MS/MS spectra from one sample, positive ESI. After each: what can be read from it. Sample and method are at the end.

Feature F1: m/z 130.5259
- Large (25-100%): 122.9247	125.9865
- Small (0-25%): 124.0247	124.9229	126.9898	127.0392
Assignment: Likely inorganic or metal-containing ion. (p = 0.65).

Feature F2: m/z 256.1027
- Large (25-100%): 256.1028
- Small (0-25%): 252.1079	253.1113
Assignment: The ion is C8H18NO8+. A better scan would help confirm this.

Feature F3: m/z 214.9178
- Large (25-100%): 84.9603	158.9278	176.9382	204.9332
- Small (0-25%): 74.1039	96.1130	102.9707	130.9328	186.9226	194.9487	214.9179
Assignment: Likely inorganic or metal-containing ion. (p = 0.80).

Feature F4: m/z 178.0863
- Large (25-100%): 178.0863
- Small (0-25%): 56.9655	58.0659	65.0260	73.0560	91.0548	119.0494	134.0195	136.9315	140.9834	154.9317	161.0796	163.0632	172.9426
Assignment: The ion is C10H12NO2+.

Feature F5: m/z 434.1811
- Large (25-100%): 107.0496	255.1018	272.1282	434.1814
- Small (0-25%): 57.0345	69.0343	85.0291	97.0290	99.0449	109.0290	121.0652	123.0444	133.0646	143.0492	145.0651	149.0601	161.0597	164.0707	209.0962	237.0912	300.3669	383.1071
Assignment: Tentatively OCC1OC(Oc2ccc(CC3NCCc4cc(O)c(O)cc43)cc2)C(O)C(O)C1O or a related isomer (C22H27NO8, [M+H]+). Class: Isoquinolines and derivatives. (p = 0.53).
Fragment ions: 69.0343: C4H5O+; 85.0291: C4H5O2+; 107.0496: C7H7O+; 123.0444: C7H7O2+; 143.0492: C10H7O+; 145.0651: C10H9O+; 161.0597: C10H9O2+; 164.0707: C9H10NO2+; 237.0912: C16H13O2+ (loss of C6H15NO6); 255.1018: C16H15O3+ (loss of C6H13NO5); 272.1282: C16H18NO3+ (loss of C6H10O5); 434.1814: C22H28NO8+ (precursor)
Possible structures for C22H27NO8 [M+H]+ (probability): OCC1OC(Oc2ccc(CC3NCCc4cc(O)c(O)cc43)cc2)C(O)C(O)C1O, p=0.53; none of these, p=0.47

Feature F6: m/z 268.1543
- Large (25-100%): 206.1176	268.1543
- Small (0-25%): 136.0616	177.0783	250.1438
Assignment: Best ion formula, uncertain: C14H22NO4+. (p = 0.67).
Fragment ions: 206.1176: C12H16NO2+ (loss of C2H6O2); 250.1438: C14H20NO3+ (loss of H2O); 268.1543: C14H22NO4+ (precursor)

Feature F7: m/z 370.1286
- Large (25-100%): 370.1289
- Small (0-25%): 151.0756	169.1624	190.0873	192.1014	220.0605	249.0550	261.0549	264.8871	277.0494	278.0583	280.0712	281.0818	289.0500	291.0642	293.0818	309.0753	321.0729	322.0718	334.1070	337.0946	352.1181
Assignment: Tentatively Corlumidine, COc1cc2c(cc1O)C(C1OC(=O)c3c1ccc1c3OCO1)N(C)CC2 or a related isomer (C20H19NO6, [M+H]+). (p = 0.53).
Fragment ions: 151.0756: C9H11O2+; 190.0873: C11H12NO2+ (loss of C9H8O4); 192.1014: C11H14NO2+ (loss of C9H6O4); 220.0605: C11H10NO4+ (loss of C9H10O2); 249.0550: C16H9O3+ (loss of C4H11NO3); 261.0549: C17H9O3+ (loss of C3H11NO3); 277.0494: C17H9O4+ (loss of C3H11NO2); 278.0583: C17H10O4+•; 281.0818: C17H13O4+ (loss of C3H7NO2); 293.0818: C18H13O4+ (loss of C2H7NO2); 309.0753: C18H13O5+ (loss of C2H7NO); 322.0718: C18H12NO5+ (loss of C2H8O); 334.1070: C20H16NO4+ (loss of 2 H2O); 337.0946: C19H15NO5+•; 352.1181: C20H18NO5+ (loss of H2O); 370.1289: C20H20NO6+ (precursor)
Possible structures for C20H19NO6 [M+H]+ (probability): Corlumidine, COc1cc2c(cc1O)C(C1OC(=O)c3c1ccc1c3OCO1)N(C)CC2, p=0.25; Corpaine, COc1cc2c(cc1O)C1(C(=O)c3ccc4c(c3C1O)OCO4)N(C)CC2, p=0.07; Fumarostelline, COc1cc2c(cc1O)C1(O)C(=O)c3c(ccc4c3OCO4)C1N(C)CC2, p=0.03; none of these, p=0.65

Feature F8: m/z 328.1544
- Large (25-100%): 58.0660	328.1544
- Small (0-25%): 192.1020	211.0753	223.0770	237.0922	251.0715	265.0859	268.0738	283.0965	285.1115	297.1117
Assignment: Ion C19H22NO4+, likely [M]+ of C19H22NO4; structure open. (p = 0.79).
Fragment ions: 58.0660: C3H8N+; 211.0753: C14H11O2+ (loss of C5H11NO2); 237.0922: C16H13O2+ (loss of C3H9NO2); 251.0715: C16H11O3+ (loss of C3H11NO); 265.0859: C17H13O3+ (loss of C2H9NO); 283.0965: C17H15O4+ (loss of C2H7N); 297.1117: C18H17O4+ (loss of CH5N); 328.1544: C19H22NO4+ (precursor)

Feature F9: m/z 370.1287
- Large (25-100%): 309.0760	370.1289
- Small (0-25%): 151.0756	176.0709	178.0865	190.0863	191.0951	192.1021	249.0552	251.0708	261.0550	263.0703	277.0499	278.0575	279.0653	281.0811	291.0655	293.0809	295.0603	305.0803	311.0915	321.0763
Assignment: Tentatively Corlumidine, COc1cc2c(cc1O)C(C1OC(=O)c3c1ccc1c3OCO1)N(C)CC2 or a related isomer (C20H19NO6, [M+H]+). (p = 0.51).
Fragment ions: 151.0756: C9H11O2+; 176.0709: C10H10NO2+ (loss of C10H10O4); 178.0865: C10H12NO2+ (loss of C10H8O4); 190.0863: C11H12NO2+ (loss of C9H8O4); 192.1021: C11H14NO2+ (loss of C9H6O4); 249.0552: C16H9O3+ (loss of C4H11NO3); 251.0708: C16H11O3+ (loss of C4H9NO3); 261.0550: C17H9O3+ (loss of C3H11NO3); 263.0703: C17H11O3+ (loss of C3H9NO3); 277.0499: C17H9O4+ (loss of C3H11NO2); 279.0653: C17H11O4+ (loss of C3H9NO2); 281.0811: C17H13O4+ (loss of C3H7NO2); 291.0655: C18H11O4+ (loss of C2H9NO2); 293.0809: C18H13O4+ (loss of C2H7NO2); 295.0603: C17H11O5+ (loss of C3H9NO); 305.0803: C19H13O4+ (loss of CH7NO2); 309.0760: C18H13O5+ (loss of C2H7NO); 311.0915: C18H15O5+ (loss of C2H5NO); 321.0763: C19H13O5+ (loss of CH7NO); 370.1289: C20H20NO6+ (precursor)
Possible structures for C20H19NO6 [M+H]+ (probability): Corlumidine, COc1cc2c(cc1O)C(C1OC(=O)c3c1ccc1c3OCO1)N(C)CC2, p=0.30; COc1cc2c(cc1O)CCN(C)C2C1OC(=O)c2c1ccc1c2OCO1, p=0.16; none of these, p=0.54

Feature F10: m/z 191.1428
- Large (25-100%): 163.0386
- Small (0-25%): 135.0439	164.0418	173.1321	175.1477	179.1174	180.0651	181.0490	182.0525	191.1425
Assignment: The ion is C13H19O+. A better scan would help confirm this. Some main peaks are unassigned, so the spectrum may be mixed.

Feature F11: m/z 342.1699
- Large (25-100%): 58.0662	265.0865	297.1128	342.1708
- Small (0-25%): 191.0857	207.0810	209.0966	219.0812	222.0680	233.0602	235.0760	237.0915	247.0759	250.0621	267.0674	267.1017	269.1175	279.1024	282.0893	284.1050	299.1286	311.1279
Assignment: The ion is C20H24NO4+. Class: Aporphines. (p = 1.00).
Fragment ions: 58.0662: C3H8N+; 191.0857: C15H11+ (loss of C5H13NO4); 209.0966: C15H13O+ (loss of C5H11NO3); 237.0915: C16H13O2+ (loss of C4H11NO2); 265.0865: C17H13O3+ (loss of C3H11NO); 282.0893: C17H14O4+•; 297.1128: C18H17O4+ (loss of C2H7N); 299.1286: C18H19O4+ (loss of C2H5N); 342.1708: C20H24NO4+ (precursor)
Possible structures for C20H23NO4 [M+H]+ (probability): Magnoflorine, COc1cc2c3c(c1[O-])-c1c(ccc(OC)c1O)CC3[N+](C)(C)CC2, p=0.30; none of these, p=0.70

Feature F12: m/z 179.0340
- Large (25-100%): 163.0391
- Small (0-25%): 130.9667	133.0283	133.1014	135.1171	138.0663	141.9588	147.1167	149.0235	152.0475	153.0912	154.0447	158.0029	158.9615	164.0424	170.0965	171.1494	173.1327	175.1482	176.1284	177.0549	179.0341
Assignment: Ion C9H7O4+, likely [M+H]+ of C9H6O4; structure open.

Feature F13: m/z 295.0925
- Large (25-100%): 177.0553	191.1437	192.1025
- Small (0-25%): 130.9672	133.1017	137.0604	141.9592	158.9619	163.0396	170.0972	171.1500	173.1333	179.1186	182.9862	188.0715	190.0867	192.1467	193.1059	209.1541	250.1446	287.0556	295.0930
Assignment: Fragments with one fitting formula: 170.0972 C12H12N+, 137.0604 C8H9O2+.

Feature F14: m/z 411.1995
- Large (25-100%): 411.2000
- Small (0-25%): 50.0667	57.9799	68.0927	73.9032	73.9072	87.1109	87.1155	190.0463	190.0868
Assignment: The ion is C19H32NaO8+. Another ion of the same compound would help confirm this.

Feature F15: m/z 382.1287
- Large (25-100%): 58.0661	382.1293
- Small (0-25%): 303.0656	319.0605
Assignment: Tentatively Bicuculline (methobromide), C[N+]1(C)CCc2cc3c(cc2C1C1OC(=O)c2c1ccc1c2OCO1)OCO3 (C21H20NO6, [M]+). (p = 0.64).
Fragment ions: 58.0661: C3H8N+; 382.1293: C21H20NO6+ (precursor)
Possible structures for C21H20NO6 [M]+ (probability): Bicuculline (methobromide), C[N+]1(C)CCc2cc3c(cc2C1C1OC(=O)c2c1ccc1c2OCO1)OCO3, p=0.64; C[N+]1(C)CCc2cc3c(cc2C1C1C(=O)Oc2c1ccc1c2OCO1)OCO3, p=0.09; C[N+]1(C)CCc2cc3c(cc2C1C1OC(=O)c2cc4c(cc21)OCO4)OCO3, p=0.08; none of these, p=0.19

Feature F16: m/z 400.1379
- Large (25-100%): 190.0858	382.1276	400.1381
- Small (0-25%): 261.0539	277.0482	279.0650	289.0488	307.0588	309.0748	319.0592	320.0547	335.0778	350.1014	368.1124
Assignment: Neutral losses: H2O to 382.1276.

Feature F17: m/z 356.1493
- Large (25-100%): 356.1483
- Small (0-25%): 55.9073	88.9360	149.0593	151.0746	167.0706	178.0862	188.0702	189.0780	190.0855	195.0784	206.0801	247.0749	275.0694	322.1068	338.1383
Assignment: Tentatively Hunnemanine, COc1ccc2c(c1O)CN(C)CCc1cc3c(cc1C(=O)C2)OCO3 or a related isomer (C20H21NO5, [M+H]+). Class: Amaryllidaceae alkaloids. (p = 0.51).
Fragment ions: 149.0593: C9H9O2+; 167.0706: C9H11O3+ (loss of C11H11NO2); 178.0862: C10H12NO2+ (loss of C10H10O3); 188.0702: C11H10NO2+ (loss of C9H12O3); 189.0780: C11H11NO2+•; 322.1068: C19H16NO4+ (loss of CH6O); 338.1383: C20H20NO4+ (loss of H2O); 356.1483: C20H22NO5+ (precursor)
Possible structures for C20H21NO5 [M+H]+ (probability): Hunnemanine, COc1ccc2c(c1O)CN(C)CCc1cc3c(cc1C(=O)C2)OCO3, p=0.15; COc1c(O)ccc2c1CC(=O)c1cc3c(cc1CCN(C)C2)OCO3, p=0.06; COc1c(O)ccc2c1CN(C)CCc1cc3c(cc1C(=O)C2)OCO3, p=0.04; none of these, p=0.75

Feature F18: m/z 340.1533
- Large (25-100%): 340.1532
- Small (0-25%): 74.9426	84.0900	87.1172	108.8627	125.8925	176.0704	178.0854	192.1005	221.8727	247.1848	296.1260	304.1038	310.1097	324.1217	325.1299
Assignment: Best ion formula, uncertain: C20H22NO4+.

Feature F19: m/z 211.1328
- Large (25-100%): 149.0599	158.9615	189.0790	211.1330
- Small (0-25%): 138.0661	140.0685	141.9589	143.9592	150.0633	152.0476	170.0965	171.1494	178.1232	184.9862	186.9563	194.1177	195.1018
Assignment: Best ion formula, uncertain: C12H19O3+.

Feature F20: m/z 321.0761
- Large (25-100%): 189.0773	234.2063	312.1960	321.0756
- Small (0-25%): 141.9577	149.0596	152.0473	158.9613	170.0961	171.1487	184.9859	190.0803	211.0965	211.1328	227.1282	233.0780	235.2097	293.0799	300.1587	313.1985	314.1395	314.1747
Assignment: The ion is C19H13O5+. A better scan would help confirm this.

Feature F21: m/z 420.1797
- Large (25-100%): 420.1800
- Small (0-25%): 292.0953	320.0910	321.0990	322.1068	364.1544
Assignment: The ion is C25H26NO5+.

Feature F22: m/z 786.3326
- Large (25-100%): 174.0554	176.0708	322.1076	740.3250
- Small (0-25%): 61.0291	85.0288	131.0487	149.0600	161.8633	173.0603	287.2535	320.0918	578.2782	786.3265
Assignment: Fragments with one fitting formula: 85.0288 C4H5O2+, 61.0291 C2H5O2+.
